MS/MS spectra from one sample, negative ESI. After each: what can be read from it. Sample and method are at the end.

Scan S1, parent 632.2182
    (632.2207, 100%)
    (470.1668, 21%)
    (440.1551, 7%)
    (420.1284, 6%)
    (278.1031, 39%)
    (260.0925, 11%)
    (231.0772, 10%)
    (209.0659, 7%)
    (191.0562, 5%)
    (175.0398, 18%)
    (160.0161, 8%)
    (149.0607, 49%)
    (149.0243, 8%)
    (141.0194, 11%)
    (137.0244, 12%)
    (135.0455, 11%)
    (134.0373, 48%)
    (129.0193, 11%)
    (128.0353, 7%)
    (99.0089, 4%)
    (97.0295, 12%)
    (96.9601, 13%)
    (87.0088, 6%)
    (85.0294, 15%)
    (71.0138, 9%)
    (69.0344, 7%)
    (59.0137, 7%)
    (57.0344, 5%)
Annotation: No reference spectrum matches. No confident formula. Mass differences fit C6H10O5 to 470.1668. Low-mass fragments fit 149.0243 C8H5O3-, 128.0353 C5H6NO3-, 99.0089 C4H3O3-, 97.0295 C5H5O2-, 87.0088 C3H3O3-, 85.0294 C4H5O2-, 71.0138 C3H3O2-, 69.0344 C4H5O-, 59.0137 C2H3O2-, 57.0344 C3H5O-. Collision energy 27.5.

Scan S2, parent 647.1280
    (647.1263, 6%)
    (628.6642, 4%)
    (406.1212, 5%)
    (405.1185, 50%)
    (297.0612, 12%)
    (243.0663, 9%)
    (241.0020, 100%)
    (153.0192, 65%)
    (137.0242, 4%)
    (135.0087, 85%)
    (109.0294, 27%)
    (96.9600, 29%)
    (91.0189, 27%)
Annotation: Tentative composition C26H31O17S-. (p = 0.56). Collision energy 27.5.
Peaks: 96.9600 = HO4S-; 109.0294 = C6H5O2-; 137.0242 = C7H5O3-; 153.0192 = C7H5O4-; 241.0020 = C6H9O8S-; 243.0663 = C14H11O4-; 297.0612 = C13H13O8-; 405.1185 = C24H21O4S-; 647.1263 = C26H31O17S- (precursor)

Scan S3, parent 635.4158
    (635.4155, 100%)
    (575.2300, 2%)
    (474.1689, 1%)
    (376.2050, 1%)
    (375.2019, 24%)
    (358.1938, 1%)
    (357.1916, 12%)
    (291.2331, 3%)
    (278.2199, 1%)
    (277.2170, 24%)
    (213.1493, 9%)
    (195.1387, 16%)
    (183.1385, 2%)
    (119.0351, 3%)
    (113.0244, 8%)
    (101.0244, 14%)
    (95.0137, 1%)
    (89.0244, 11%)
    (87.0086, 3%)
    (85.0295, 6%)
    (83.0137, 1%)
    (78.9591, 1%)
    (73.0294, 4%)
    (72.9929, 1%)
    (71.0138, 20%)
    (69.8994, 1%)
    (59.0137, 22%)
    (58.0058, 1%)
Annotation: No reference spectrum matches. No confident formula. Low-mass fragments fit 119.0351 C4H7O4-, 113.0244 C5H5O3-, 101.0244 C4H5O3-, 95.0137 C5H3O2-, 89.0244 C3H5O3-, 87.0086 C3H3O3-, 85.0295 C4H5O2-, 83.0137 C4H3O2-, 73.0294 C3H5O2-, 71.0138 C3H3O2-, 59.0137 C2H3O2-. Possible markers: 113.0244 (hexuronic acid or hexose fragment), 89.0244 (lactate). Collision energy 27.5.

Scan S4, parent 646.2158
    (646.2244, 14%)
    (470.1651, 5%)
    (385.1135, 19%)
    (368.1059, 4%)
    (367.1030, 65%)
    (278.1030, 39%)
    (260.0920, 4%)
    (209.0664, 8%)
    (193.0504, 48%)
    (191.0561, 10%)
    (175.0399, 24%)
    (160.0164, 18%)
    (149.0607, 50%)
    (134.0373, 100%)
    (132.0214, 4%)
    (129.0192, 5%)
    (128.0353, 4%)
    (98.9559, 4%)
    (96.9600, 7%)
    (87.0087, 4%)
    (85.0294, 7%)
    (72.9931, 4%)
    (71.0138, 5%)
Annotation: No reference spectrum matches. Tentative formulas, best first: C32H40NO9S2- 0.11. Low-mass fragments fit 85.0294 C4H5O2-. Collision energy 27.5.

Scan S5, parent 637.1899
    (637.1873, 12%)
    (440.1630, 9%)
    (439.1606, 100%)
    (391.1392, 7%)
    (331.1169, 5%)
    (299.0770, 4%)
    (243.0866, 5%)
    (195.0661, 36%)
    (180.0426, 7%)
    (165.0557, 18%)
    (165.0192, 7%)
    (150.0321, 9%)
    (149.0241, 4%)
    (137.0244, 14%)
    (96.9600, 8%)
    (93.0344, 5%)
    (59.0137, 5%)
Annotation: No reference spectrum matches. No confident formula. Low-mass fragments fit 165.0192 C8H5O4-, 137.0244 C7H5O3-, 93.0344 C6H5O-. Collision energy 27.5.

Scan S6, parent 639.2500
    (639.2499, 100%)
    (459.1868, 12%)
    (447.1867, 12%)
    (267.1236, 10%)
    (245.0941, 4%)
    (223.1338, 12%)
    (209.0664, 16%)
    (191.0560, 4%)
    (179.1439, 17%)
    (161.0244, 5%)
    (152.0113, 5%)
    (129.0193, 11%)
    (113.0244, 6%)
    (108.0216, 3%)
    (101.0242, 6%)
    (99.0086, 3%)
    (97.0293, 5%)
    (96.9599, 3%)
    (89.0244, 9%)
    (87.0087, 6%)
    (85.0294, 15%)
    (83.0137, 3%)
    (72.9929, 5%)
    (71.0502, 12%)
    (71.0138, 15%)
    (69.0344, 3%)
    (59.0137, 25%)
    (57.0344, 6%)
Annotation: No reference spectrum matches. No confident formula. Mass differences fit C6H12O6 to 459.1868. Low-mass fragments fit 113.0244 C5H5O3-, 101.0242 C4H5O3-, 99.0086 C4H3O3-, 97.0293 C5H5O2-, 89.0244 C3H5O3-, 87.0087 C3H3O3-, 85.0294 C4H5O2-, 83.0137 C4H3O2-, 72.9929 C2HO3-, 71.0502 C4H7O-, 71.0138 C3H3O2-, 69.0344 C4H5O-, 59.0137 C2H3O2-, 57.0344 C3H5O-. Possible markers: 113.0244 (hexuronic acid or hexose fragment), 89.0244 (lactate). Collision energy 27.5.

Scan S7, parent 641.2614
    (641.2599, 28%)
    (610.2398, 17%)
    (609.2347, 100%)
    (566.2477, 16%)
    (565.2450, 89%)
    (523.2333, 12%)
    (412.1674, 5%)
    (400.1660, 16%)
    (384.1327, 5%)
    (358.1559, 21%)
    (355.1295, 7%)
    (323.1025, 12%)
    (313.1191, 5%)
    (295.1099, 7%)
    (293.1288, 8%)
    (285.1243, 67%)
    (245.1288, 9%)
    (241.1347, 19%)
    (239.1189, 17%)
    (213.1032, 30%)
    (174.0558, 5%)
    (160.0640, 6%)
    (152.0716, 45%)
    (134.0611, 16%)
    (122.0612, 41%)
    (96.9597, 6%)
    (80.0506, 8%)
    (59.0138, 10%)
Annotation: [M-H]- of C35H38N4O8; a weak lead is Ep-PxB-6, C=CC1=C(C)C(=Cc2[nH]c(C3c4[nH]c(Cc5[nH]c(C=O)c(C)c5CCO)c(C)c4C(=O)C3C(=O)OC)c(CCC(=O)O)c2C)NC1=O or something close to it. (p = 0.60). Collision energy 27.5.
Candidates for C35H38N4O8 [M-H]-, with the chance of each: Ep-PxB-6, C=CC1=C(C)C(=Cc2[nH]c(C3c4[nH]c(Cc5[nH]c(C=O)c(C)c5CCO)c(C)c4C(=O)C3C(=O)OC)c(CCC(=O)O)c2C)NC1=O, p=0.27; not listed, p=0.73
Peaks: 59.0138 = C2H3O2-; 80.0506 = C5H6N-; 122.0612 = C7H8NO-; 134.0611 = C8H8NO-; 152.0716 = C8H10NO2-; 174.0558 = C10H8NO2-; 213.1032 = C13H13N2O-; 239.1189 = C15H15N2O-; 241.1347 = C15H17N2O-; 285.1243 = C16H17N2O3-; 295.1099 = C17H15N2O3-; 313.1191 = C17H17N2O4-; 323.1025 = C15H17NO7-•; 355.1295 = C19H19N2O5-; 358.1559 = C22H20N3O2-; 400.1660 = C21H24N2O6-•; 412.1674 = C25H22N3O3-; 609.2347 = C34H33N4O7-; 641.2599 = C35H37N4O8- (precursor)

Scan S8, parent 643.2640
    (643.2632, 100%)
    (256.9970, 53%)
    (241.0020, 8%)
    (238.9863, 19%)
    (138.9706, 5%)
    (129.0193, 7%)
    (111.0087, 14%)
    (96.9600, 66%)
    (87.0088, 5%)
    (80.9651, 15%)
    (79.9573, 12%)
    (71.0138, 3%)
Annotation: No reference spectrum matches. No confident formula. Low-mass fragments fit 111.0087 C5H3O3-, 87.0088 C3H3O3-, 71.0138 C3H3O2-. Collision energy 27.5.

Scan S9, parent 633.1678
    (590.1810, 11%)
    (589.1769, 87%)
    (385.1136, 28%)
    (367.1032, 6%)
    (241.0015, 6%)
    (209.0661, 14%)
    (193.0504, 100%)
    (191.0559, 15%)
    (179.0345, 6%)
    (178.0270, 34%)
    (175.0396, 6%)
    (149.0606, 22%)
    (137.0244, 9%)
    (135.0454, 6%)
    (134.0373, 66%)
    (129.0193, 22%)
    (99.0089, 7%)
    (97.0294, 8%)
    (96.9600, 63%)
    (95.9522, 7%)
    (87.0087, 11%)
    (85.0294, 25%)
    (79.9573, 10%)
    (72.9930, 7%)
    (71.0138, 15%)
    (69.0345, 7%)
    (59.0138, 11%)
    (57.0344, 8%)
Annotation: Tentative composition C26H33O18-. (p = 0.87). Collision energy 27.5.
Peaks: 57.0344 = C3H5O-; 59.0138 = C2H3O2-; 69.0345 = C4H5O-; 71.0138 = C3H3O2-; 72.9930 = C2HO3-; 85.0294 = C4H5O2-; 87.0087 = C3H3O3-; 97.0294 = C5H5O2-; 99.0089 = C4H3O3-; 129.0193 = C5H5O4-; 134.0373 = C8H6O2-•; 135.0454 = C8H7O2-; 137.0244 = C7H5O3-; 149.0606 = C9H9O2-; 175.0396 = C10H7O3-; 178.0270 = C9H6O4-•; 179.0345 = C9H7O4-; 191.0559 = C7H11O6-; 193.0504 = C10H9O4-; 209.0661 = C7H13O7-; 367.1032 = C17H19O9-; 385.1136 = C17H21O10-; 589.1769 = C25H33O16-

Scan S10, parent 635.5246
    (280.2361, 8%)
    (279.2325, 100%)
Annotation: Tentative composition C39H71O6-. (p = 0.54). Collision energy 27.5.
Peaks: 279.2325 = C18H31O2-

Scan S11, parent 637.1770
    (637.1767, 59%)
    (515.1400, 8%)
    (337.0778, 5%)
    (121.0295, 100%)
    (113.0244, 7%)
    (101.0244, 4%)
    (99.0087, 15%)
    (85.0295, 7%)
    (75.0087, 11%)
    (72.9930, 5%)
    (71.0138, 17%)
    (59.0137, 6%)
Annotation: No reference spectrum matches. Tentative formulas, best first: C29H33O16- 0.90. Top candidate: [M-H]- of C29H34O16. Under C29H33O16-: peaks explained: 515.1400 C22H27O14-, 337.0778 C12H17O11-, 121.0295 C7H5O2-, 113.0244 C5H5O3-, 101.0244 C4H5O3-, 99.0087 C4H3O3-, 85.0295 C4H5O2-, 75.0087 C2H3O3-, 72.9930 C2HO3-, 71.0138 C3H3O2-, 59.0137 C2H3O2-. Collision energy 27.5.

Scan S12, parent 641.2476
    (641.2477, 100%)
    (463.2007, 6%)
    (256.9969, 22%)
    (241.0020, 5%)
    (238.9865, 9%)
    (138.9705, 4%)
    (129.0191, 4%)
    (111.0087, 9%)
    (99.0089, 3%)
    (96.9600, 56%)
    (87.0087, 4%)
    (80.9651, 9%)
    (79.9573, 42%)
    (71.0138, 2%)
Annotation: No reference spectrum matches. No confident formula. Low-mass fragments fit 111.0087 C5H3O3-, 87.0087 C3H3O3-. Collision energy 27.5.

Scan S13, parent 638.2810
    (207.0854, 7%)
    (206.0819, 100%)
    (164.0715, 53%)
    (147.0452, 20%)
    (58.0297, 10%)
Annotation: Tentative composition C31H44NO13-. (p = 0.66). Collision energy 27.5.
Peaks: 58.0297 = C2H4NO-; 147.0452 = C9H7O2-; 164.0715 = C9H10NO2-; 206.0819 = C11H12NO3-

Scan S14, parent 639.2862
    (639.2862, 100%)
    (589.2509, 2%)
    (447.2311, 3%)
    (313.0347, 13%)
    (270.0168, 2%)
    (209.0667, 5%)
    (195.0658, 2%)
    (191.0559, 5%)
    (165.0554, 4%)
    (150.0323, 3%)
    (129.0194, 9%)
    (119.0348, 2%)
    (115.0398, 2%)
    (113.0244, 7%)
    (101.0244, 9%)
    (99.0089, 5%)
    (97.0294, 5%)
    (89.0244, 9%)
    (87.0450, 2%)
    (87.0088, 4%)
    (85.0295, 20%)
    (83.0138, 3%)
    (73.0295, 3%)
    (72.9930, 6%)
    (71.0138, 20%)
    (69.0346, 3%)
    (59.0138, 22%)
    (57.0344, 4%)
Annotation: Tentative composition C28H47O16-. (p = 0.89). Collision energy 27.5.
Peaks: 57.0344 = C3H5O-; 59.0138 = C2H3O2-; 69.0346 = C4H5O-; 71.0138 = C3H3O2-; 72.9930 = C2HO3-; 73.0295 = C3H5O2-; 83.0138 = C4H3O2-; 85.0295 = C4H5O2-; 87.0088 = C3H3O3-; 87.0450 = C4H7O2-; 89.0244 = C3H5O3-; 97.0294 = C5H5O2-; 99.0089 = C4H3O3-; 101.0244 = C4H5O3-; 113.0244 = C5H5O3-; 115.0398 = C5H7O3-; 119.0348 = C4H7O4-; 129.0194 = C5H5O4-; 150.0323 = C8H6O3-•; 165.0554 = C9H9O3-; 191.0559 = C7H11O6-; 195.0658 = C10H11O4-; 209.0667 = C7H13O7-; 589.2509 = C27H41O14-; 639.2862 = C28H47O16- (precursor)

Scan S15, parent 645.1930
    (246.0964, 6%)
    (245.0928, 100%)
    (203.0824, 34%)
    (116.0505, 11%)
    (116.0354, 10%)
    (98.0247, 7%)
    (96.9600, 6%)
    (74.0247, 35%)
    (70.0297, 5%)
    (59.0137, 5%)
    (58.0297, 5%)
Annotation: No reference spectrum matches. No confident formula. Low-mass fragments fit 116.0505 C8H6N-, 116.0354 C4H6NO3-, 98.0247 C4H4NO2-, 74.0247 C2H4NO2-, 70.0297 C3H4NO-, 59.0137 C2H3O2-. Possible markers: 74.0247 (glycinate). Collision energy 27.5.

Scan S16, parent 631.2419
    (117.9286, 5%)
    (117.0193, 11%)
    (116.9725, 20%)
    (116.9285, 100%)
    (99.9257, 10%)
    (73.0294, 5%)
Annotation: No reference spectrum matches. No confident formula. Low-mass fragments fit 117.0193 C4H5O4-, 73.0294 C3H5O2-. Collision energy 27.5.

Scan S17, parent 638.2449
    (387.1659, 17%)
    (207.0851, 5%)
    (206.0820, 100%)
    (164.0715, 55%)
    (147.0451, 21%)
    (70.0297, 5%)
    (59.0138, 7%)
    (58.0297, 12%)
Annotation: Tentative composition C30H40NO14-. (p = 0.51). Collision energy 27.5.
Peaks: 58.0297 = C2H4NO-; 59.0138 = C2H3O2-; 70.0297 = C3H4NO-; 147.0451 = C9H7O2-; 164.0715 = C9H10NO2-; 206.0820 = C11H12NO3-; 387.1659 = C18H27O9-

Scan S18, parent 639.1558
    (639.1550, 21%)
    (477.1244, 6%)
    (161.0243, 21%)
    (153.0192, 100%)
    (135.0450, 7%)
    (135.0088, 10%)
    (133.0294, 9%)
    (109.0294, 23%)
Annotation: Likely formula C28H32O17 ([M-H]-, ion C28H31O17-). (p = 0.74). Collision energy 27.5.
Peaks: 109.0294 = C6H5O2-; 133.0294 = C8H5O2-; 135.0450 = C8H7O2-; 153.0192 = C7H5O4-; 161.0243 = C9H5O3-; 477.1244 = C19H25O14-; 639.1550 = C28H31O17- (precursor)

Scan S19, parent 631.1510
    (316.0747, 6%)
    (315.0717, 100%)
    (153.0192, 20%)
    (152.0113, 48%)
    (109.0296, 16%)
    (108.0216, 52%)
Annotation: The ion at 315.0717 would be the monomer if this is a proton-bound dimer. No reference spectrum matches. Tentative formulas, best first: C20H32N4O17P- 0.18; C31H27N4O9S- 0.11. Low-mass fragments fit 109.0296 C6H5O2-. Collision energy 27.5.

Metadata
Species named by the depositors: Bassia scoparia
MS platform: Q Exactive
Data set: Reference metabolome of Bassia scoparia, several tissues, redundant spectra removed
